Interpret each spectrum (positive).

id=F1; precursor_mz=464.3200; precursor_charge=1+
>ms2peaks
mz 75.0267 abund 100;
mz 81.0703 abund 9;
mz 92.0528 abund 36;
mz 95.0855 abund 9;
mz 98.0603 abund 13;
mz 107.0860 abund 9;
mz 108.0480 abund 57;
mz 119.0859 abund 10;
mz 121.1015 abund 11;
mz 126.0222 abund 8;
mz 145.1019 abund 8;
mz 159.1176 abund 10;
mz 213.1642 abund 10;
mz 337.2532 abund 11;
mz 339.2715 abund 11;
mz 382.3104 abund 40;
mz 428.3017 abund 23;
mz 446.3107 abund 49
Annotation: Ion formula probably C27H46NO3S+. Estimated probability 0.80. Elutes at 295 s.
Peaks:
- m/z 75.0267 C3H7S+
- m/z 81.0703 C6H9+
- m/z 92.0528 C3H10NS+
- m/z 95.0855 C7H11+
- m/z 98.0603 C5H8NO+
- m/z 107.0860 C8H11+
- m/z 108.0480 C3H10NOS+
- m/z 119.0859 C9H11+
- m/z 121.1015 C9H13+
- m/z 126.0222 C2H8NO3S+
- m/z 145.1019 C11H13+
- m/z 159.1176 C12H15+
- m/z 213.1642 C16H21+
- m/z 337.2532 C24H33O+ (C3H13NO2S lost)
- m/z 339.2715 C21H39OS+ (C6H7NO2 lost)
- m/z 382.3104 C26H40NO+ (CH6O2S lost)
- m/z 446.3107 C27H44NO2S+ (H2O lost)

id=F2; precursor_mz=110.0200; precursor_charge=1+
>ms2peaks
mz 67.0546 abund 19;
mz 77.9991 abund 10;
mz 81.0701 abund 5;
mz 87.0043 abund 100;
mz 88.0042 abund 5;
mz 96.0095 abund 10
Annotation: No annotation. Elutes at 296 s.

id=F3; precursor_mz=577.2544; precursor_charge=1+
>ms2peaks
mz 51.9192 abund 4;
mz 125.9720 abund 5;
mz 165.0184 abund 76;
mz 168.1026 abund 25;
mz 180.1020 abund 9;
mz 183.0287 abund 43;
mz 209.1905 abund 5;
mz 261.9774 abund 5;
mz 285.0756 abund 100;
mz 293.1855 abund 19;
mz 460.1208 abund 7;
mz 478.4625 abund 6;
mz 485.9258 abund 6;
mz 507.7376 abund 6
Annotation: Small ions: 168.1026 C9H14NO2+. Tentative formulas, best first: C32H37N2O8+ (score 0.35, explains 71%). Elutes at 294 s.

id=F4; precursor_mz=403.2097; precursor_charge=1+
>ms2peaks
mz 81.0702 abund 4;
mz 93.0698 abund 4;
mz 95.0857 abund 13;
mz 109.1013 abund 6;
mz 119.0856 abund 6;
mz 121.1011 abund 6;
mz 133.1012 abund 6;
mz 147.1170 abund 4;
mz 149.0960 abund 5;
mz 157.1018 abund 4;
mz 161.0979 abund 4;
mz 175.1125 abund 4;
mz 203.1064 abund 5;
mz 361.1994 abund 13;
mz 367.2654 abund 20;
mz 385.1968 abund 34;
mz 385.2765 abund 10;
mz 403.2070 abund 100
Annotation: Mass differences fit C2H2O to 361.1994. Small ions: 157.1018 C12H13+, 149.0960 C10H13O+, 147.1170 C11H15+, 133.1012 C10H13+, 121.1011 C9H13+, 119.0856 C9H11+, 109.1013 C8H13+, 95.0857 C7H11+, 93.0698 C7H9+, 81.0702 C6H9+. Elutes at 282 s.

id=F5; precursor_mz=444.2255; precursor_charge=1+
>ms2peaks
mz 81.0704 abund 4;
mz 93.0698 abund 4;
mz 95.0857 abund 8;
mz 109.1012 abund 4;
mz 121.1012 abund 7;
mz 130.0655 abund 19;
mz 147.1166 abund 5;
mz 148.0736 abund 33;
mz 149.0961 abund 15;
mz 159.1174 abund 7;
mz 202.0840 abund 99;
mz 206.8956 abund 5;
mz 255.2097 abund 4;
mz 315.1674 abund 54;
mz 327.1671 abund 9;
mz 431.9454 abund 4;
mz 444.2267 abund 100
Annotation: Ion formula probably C25H31N3NaO3+. Estimated probability 0.89. Elutes at 294 s.
Peaks:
- m/z 81.0704 C6H9+
- m/z 93.0698 C7H9+
- m/z 95.0857 C7H11+
- m/z 109.1012 C8H13+
- m/z 121.1012 C9H13+
- m/z 130.0655 C9H8N+
- m/z 147.1166 C11H15+
- m/z 148.0736 C7H11NNaO+
- m/z 149.0961 C10H13O+
- m/z 159.1174 C12H15+
- m/z 202.0840 C10H13NNaO2+
- m/z 315.1674 C16H24N2NaO3+ (C9H7N lost)
- m/z 444.2267 C25H31N3NaO3+ precursor

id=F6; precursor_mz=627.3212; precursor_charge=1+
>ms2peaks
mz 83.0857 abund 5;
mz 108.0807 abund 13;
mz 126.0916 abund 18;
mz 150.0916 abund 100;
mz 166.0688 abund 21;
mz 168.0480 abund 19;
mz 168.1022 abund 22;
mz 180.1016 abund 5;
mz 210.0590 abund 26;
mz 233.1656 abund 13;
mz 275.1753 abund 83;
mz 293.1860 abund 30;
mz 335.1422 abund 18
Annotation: Ion C33H47N4O6S+, likely [M+H]+ of C33H46N4O6S; structure open. Estimated probability 0.81. Elutes at 278 s.
Peaks:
- m/z 83.0857 C6H11+
- m/z 108.0807 C7H10N+
- m/z 126.0916 C7H12NO+
- m/z 150.0916 C9H12NO+
- m/z 166.0688 C9H12NS+
- m/z 168.0480 C8H10NOS+
- m/z 168.1022 C9H14NO2+
- m/z 180.1016 C10H14NO2+
- m/z 210.0590 C10H12NO2S+
- m/z 233.1656 C14H21N2O+
- m/z 275.1753 C16H23N2O2+
- m/z 293.1860 C16H25N2O3+
- m/z 335.1422 C17H23N2O3S+

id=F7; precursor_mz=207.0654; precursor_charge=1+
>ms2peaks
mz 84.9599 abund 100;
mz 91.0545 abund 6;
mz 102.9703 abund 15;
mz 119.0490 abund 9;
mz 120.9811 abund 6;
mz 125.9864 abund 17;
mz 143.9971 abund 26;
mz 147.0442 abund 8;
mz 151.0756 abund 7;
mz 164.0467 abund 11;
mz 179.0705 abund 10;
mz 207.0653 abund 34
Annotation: Ion formula probably C11H11O4+. Much of the strong signal is not assigned to this ion. Elutes at 290 s.

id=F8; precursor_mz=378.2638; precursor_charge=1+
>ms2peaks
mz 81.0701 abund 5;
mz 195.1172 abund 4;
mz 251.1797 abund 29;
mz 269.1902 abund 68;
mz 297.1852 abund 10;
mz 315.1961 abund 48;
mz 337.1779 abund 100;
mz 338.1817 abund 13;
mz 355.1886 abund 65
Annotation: Ion C22H36NO4+, likely [M+NH4]+ of C22H32O4; structure open. Elutes at 277 s.

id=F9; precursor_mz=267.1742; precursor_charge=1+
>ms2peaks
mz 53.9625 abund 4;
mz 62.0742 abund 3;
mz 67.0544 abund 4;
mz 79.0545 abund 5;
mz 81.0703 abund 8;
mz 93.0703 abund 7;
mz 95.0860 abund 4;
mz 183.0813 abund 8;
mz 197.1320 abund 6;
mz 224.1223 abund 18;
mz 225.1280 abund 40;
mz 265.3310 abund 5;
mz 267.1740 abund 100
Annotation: The ion is C19H23O+. This scan alone may not settle the call. Estimated probability 0.96. Elutes at 296 s.
Ranked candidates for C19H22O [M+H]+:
- 4-benzylidene-2,6-di(propan-2-yl)cyclohexa-2,5-dien-1-one, CC(C)C1=CC(=Cc2ccccc2)C=C(C(C)C)C1=O (6%)
- 3,8-di(propan-2-yl)-6H-benzo[c]chromene, CC(C)c1ccc2c(c1)COc1cc(C(C)C)ccc1-2 (3%)
- 3,8-dipropyl-6H-benzo[c]chromene, CCCc1ccc2c(c1)COc1cc(CCC)ccc1-2 (3%)
- not listed (88%)
Peaks:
- m/z 67.0544 C5H7+
- m/z 79.0545 C6H7+ (C13H16O lost)
- m/z 81.0703 C6H9+ (C13H14O lost)
- m/z 93.0703 C7H9+ (C12H14O lost)
- m/z 95.0860 C7H11+ (C12H12O lost)
- m/z 183.0813 C13H11O+ (C6H12 lost)
- m/z 197.1320 C15H17+ (C4H6O lost)
- m/z 225.1280 C16H17O+ (C3H6 lost)
- m/z 267.1740 C19H23O+ precursor

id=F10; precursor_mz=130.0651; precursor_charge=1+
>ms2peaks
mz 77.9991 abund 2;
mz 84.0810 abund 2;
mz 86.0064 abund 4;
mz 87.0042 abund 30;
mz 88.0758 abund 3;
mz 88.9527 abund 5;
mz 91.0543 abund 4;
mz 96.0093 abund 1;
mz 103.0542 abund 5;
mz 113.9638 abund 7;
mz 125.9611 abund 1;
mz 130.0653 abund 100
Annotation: Mass differences fit HCN to 103.0542. Small ions: 103.0542 C8H7+. Elutes at 293 s.

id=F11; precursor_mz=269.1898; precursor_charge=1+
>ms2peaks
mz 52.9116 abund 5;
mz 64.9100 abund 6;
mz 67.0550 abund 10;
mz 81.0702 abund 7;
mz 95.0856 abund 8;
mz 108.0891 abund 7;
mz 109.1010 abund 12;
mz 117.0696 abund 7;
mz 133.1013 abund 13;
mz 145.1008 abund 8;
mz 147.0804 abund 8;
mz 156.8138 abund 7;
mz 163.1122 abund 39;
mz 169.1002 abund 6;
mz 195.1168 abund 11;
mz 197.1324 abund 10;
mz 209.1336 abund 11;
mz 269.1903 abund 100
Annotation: Ion formula probably C19H25O+. Estimated probability 0.72. Elutes at 292 s.
Peaks:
- m/z 67.0550 C5H7+
- m/z 81.0702 C6H9+ (C13H16O lost)
- m/z 95.0856 C7H11+ (C12H14O lost)
- m/z 109.1010 C8H13+ (C11H12O lost)
- m/z 117.0696 C9H9+ (C10H16O lost)
- m/z 133.1013 C10H13+ (C9H12O lost)
- m/z 145.1008 C11H13+ (C8H12O lost)
- m/z 147.0804 C10H11O+ (C9H14 lost)
- m/z 163.1122 C11H15O+ (C8H10 lost)
- m/z 195.1168 C15H15+ (C4H10O lost)
- m/z 197.1324 C15H17+ (C4H8O lost)
- m/z 209.1336 C16H17+ (C3H8O lost)
- m/z 269.1903 C19H25O+ precursor

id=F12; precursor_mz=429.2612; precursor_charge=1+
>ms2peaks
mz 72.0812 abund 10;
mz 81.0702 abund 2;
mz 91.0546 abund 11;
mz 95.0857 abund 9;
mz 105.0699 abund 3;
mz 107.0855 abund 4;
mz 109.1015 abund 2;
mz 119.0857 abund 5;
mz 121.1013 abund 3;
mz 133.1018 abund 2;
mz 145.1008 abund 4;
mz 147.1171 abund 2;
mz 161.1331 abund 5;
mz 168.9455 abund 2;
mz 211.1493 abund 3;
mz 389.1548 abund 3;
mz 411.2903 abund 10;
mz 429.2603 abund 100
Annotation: Ion C24H38NaO5+, likely [M+Na]+ of C24H38O5; structure open. This scan alone may not settle the call. Estimated probability 0.78. Elutes at 288 s.
Ranked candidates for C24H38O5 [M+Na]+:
- 3-alpha-7-beta-12-keto, CC(CCC(=O)O)C1CCC2C3C(O)CC4CC(O)CCC4(C)C3CC(=O)C12C (12%)
- not listed (88%)
Peaks:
- m/z 81.0702 C6H9+
- m/z 91.0546 C7H7+
- m/z 95.0857 C7H11+
- m/z 105.0699 C8H9+
- m/z 107.0855 C8H11+
- m/z 109.1015 C8H13+
- m/z 119.0857 C9H11+
- m/z 121.1013 C9H13+
- m/z 133.1018 C10H13+
- m/z 145.1008 C11H13+
- m/z 147.1171 C11H15+
- m/z 161.1331 C12H17+
- m/z 211.1493 C16H19+
- m/z 429.2603 C24H38NaO5+ precursor

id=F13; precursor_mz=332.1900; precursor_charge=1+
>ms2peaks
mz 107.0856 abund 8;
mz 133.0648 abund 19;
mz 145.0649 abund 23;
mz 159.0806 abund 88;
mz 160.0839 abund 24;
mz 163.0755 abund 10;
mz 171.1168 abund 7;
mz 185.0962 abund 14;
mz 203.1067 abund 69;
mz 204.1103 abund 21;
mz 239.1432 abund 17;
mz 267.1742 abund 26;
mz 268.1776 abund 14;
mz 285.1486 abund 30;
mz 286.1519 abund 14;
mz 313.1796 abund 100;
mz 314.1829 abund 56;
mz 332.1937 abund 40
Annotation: Reads as calcium adduct ion (CaC18H30NO2+). Estimated probability 0.54. Elutes at 275 s.

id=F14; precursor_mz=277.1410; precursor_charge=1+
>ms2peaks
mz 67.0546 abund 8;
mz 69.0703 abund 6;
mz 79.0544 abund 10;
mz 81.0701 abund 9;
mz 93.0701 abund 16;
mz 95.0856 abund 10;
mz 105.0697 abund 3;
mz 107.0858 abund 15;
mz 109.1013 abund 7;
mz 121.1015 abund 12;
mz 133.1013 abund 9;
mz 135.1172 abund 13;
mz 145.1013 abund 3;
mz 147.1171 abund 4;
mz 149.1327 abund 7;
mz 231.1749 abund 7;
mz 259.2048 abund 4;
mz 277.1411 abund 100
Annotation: Ion C14H22NaO4+, likely [M+Na]+ of C14H22O4; structure open. Estimated probability 0.88. Elutes at 287 s.
Peaks:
- m/z 67.0546 C5H7+
- m/z 69.0703 C5H9+
- m/z 79.0544 C6H7+ (C8H15NaO4 lost)
- m/z 81.0701 C6H9+ (C8H13NaO4 lost)
- m/z 93.0701 C7H9+ (C7H13NaO4 lost)
- m/z 95.0856 C7H11+ (C7H11NaO4 lost)
- m/z 105.0697 C8H9+ (C6H13NaO4 lost)
- m/z 107.0858 C8H11+ (C6H11NaO4 lost)
- m/z 109.1013 C8H13+ (C6H9NaO4 lost)
- m/z 121.1015 C9H13+ (C5H9NaO4 lost)
- m/z 133.1013 C10H13+ (C4H9NaO4 lost)
- m/z 135.1172 C10H15+ (C4H7NaO4 lost)
- m/z 145.1013 C11H13+ (C3H9NaO4 lost)
- m/z 147.1171 C11H15+ (C3H7NaO4 lost)
- m/z 149.1327 C11H17+ (C3H5NaO4 lost)
- m/z 277.1411 C14H22NaO4+ precursor

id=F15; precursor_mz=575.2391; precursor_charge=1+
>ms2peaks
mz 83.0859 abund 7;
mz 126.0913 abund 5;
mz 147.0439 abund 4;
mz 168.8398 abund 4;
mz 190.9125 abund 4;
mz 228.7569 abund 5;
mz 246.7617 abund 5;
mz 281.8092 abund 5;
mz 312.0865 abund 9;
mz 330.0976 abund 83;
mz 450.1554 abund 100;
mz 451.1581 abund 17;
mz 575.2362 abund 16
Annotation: Small ions: 83.0859 C6H11+. Tentative formulas, best first: C32H35N2O8+ (score 0.34, explains 63%). Elutes at 297 s.

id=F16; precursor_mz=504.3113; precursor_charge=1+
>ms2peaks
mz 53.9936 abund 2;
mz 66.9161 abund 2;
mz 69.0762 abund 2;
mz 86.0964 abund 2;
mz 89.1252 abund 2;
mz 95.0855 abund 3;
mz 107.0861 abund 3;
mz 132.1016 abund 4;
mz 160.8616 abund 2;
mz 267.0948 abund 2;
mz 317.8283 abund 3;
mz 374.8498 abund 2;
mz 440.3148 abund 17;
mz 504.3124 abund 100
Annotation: Ion formula probably C27H47NNaO4S+. Estimated probability 0.55. Elutes at 296 s.
Peaks:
- m/z 86.0964 C5H12N+
- m/z 95.0855 C7H11+
- m/z 107.0861 C8H11+
- m/z 132.1016 C6H14NO2+
- m/z 440.3148 C26H43NNaO3+ (CH4OS lost)
- m/z 504.3124 C27H47NNaO4S+ precursor

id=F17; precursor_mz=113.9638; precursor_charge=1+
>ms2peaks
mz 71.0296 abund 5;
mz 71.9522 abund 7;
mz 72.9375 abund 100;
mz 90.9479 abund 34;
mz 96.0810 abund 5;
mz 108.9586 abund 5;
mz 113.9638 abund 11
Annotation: Reads as iron adduct ion (FeC2H4NO+). Estimated probability 0.97. Elutes at 289 s.

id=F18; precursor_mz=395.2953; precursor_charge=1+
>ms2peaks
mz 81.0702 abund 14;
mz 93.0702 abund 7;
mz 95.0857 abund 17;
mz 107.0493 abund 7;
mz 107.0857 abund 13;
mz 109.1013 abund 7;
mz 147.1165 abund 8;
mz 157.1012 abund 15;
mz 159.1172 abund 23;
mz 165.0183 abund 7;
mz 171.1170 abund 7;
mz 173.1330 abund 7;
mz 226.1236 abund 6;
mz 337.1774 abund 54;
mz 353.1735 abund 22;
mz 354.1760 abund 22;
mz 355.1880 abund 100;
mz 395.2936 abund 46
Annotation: Ion formula probably C27H39O2+. This scan alone may not settle the call. Much of the strong signal is not assigned to this ion. Elutes at 275 s.

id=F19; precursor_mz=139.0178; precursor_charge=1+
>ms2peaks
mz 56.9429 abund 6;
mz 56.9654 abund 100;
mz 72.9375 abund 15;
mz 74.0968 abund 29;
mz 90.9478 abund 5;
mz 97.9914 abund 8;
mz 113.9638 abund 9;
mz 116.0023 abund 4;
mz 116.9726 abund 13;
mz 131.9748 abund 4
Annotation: Likely inorganic or metal-containing ion. Estimated probability 0.80. Elutes at 289 s.

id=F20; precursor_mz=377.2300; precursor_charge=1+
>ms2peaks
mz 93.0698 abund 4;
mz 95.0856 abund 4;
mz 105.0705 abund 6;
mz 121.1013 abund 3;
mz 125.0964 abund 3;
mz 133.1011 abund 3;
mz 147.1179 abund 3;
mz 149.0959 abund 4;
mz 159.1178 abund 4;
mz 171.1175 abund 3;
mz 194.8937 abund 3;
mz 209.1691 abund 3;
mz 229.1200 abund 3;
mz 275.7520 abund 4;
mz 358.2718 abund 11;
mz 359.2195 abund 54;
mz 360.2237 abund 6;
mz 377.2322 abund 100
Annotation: Ion C20H34NaO5+, likely [M+Na]+ of C20H34O5; structure open. Estimated probability 0.85. Elutes at 282 s.
Ranked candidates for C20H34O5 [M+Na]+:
- dinoprost, CCCCCC(O)C=CC1C(O)CC(O)C1CC=CCCCC(=O)O (33%)
- 6-beta-Prostaglandin I1, CCCCCC(O)C=CC1C(O)CC2OC(CCCCC(=O)O)CC21 (13%)
- PGD1, CCCCCC(O)C=CC1C(=O)CC(O)C1CCCCCCC(=O)O (9%)
- alprostadil, CCCCCC(O)C=CC1C(O)CC(=O)C1CCCCCCC(=O)O (8%)
- not listed (37%)
Peaks:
- m/z 93.0698 C7H9+
- m/z 95.0856 C7H11+
- m/z 105.0705 C8H9+
- m/z 121.1013 C9H13+
- m/z 125.0964 C8H13O+
- m/z 133.1011 C10H13+
- m/z 147.1179 C11H15+
- m/z 149.0959 C10H13O+
- m/z 159.1178 C12H15+
- m/z 171.1175 C13H15+
- m/z 229.1200 C13H18NaO2+ (C7H16O3 lost)
- m/z 359.2195 C20H32NaO4+ (H2O lost)
- m/z 377.2322 C20H34NaO5+ precursor

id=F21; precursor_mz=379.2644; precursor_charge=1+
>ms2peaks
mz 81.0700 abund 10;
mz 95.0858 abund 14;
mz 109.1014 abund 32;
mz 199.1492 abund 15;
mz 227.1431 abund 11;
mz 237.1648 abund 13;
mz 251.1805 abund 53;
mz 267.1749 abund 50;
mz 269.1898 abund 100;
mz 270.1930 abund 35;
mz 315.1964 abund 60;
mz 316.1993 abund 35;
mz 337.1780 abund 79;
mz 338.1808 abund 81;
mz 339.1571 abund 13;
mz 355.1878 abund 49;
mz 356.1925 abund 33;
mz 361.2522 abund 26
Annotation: Small ions: 109.1014 C8H13+, 95.0858 C7H11+, 81.0700 C6H9+. Elutes at 277 s.

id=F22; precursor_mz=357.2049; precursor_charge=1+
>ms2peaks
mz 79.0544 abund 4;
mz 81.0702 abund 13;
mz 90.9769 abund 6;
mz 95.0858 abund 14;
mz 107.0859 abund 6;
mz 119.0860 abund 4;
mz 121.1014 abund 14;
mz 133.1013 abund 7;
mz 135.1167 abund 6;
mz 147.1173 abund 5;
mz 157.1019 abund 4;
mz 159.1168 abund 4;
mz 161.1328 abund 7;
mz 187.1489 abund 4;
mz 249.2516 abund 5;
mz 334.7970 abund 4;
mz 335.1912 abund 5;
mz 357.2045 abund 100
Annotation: Ion formula probably C20H30NaO4+. This scan alone may not settle the call. Estimated probability 0.77. Elutes at 291 s.
Peaks:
- m/z 79.0544 C6H7+
- m/z 81.0702 C6H9+
- m/z 95.0858 C7H11+
- m/z 107.0859 C8H11+
- m/z 119.0860 C9H11+
- m/z 121.1014 C9H13+
- m/z 133.1013 C10H13+
- m/z 135.1167 C10H15+
- m/z 147.1173 C11H15+
- m/z 157.1019 C12H13+
- m/z 159.1168 C12H15+ (C8H15NaO4 lost)
- m/z 161.1328 C12H17+ (C8H13NaO4 lost)
- m/z 187.1489 C14H19+ (C6H11NaO4 lost)
- m/z 357.2045 C20H30NaO4+ precursor

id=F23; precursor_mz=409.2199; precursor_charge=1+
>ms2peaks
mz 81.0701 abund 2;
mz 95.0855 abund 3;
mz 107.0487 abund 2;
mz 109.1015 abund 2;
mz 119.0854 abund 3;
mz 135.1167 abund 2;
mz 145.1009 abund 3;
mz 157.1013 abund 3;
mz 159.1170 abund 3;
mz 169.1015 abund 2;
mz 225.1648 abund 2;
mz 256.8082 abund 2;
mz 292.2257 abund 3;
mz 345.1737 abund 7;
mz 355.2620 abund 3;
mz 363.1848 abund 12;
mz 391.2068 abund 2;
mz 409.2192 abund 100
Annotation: Ion formula probably C20H34NaO7+. Estimated probability 0.53. Elutes at 281 s.
Peaks:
- m/z 81.0701 C6H9+
- m/z 95.0855 C7H11+
- m/z 107.0487 C7H7O+
- m/z 109.1015 C8H13+
- m/z 119.0854 C9H11+
- m/z 135.1167 C10H15+
- m/z 145.1009 C11H13+
- m/z 157.1013 C12H13+
- m/z 159.1170 C12H15+
- m/z 169.1015 C13H13+
- m/z 225.1648 C17H21+ (C3H13NaO7 lost)
- m/z 409.2192 C20H34NaO7+ precursor

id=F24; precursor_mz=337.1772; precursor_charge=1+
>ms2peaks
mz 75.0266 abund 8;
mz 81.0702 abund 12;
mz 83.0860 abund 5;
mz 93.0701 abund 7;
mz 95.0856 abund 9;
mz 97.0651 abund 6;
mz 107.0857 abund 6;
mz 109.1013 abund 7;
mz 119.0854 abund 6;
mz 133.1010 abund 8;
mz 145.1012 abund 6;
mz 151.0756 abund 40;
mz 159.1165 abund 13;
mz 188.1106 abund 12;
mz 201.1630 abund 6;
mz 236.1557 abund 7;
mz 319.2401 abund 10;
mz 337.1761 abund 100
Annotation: Ion formula probably C20H26NaO3+. This scan alone may not settle the call. Estimated probability 0.84. Elutes at 277 s.
Peaks:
- m/z 81.0702 C6H9+
- m/z 83.0860 C6H11+
- m/z 93.0701 C7H9+
- m/z 95.0856 C7H11+
- m/z 97.0651 C6H9O+
- m/z 107.0857 C8H11+
- m/z 109.1013 C8H13+
- m/z 119.0854 C9H11+
- m/z 133.1010 C10H13+
- m/z 145.1012 C11H13+ (C9H13NaO3 lost)
- m/z 151.0756 C9H11O2+ (C11H15NaO lost)
- m/z 159.1165 C12H15+ (C8H11NaO3 lost)
- m/z 236.1557 C18H20+•
- m/z 337.1761 C20H26NaO3+ precursor

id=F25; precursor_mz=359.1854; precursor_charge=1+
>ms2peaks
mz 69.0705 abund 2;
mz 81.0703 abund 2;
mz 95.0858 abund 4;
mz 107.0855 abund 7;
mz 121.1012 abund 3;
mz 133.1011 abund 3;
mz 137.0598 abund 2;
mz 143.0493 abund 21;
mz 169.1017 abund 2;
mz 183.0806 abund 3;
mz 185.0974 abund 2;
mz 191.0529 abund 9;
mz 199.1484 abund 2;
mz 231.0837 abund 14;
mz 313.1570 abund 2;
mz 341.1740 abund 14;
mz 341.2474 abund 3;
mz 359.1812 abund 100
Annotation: Small ions: 169.1017 C13H13+, 133.1011 C10H13+, 121.1012 C9H13+, 107.0855 C8H11+, 95.0858 C7H11+, 81.0703 C6H9+, 69.0705 C5H9+. Elutes at 296 s.

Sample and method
Organism or sample type: Rattus norvegicus
Instrument: Q Exactive
Preparation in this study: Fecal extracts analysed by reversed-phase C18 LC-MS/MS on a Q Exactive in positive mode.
Treatment: prebiotic diet
Setting: chronic disruption of rhythms
Material: feces
Title: ONR Primary - Rat - fecal
Tags: ONR, Stool, metabolomics, sleep, GNPS
Repository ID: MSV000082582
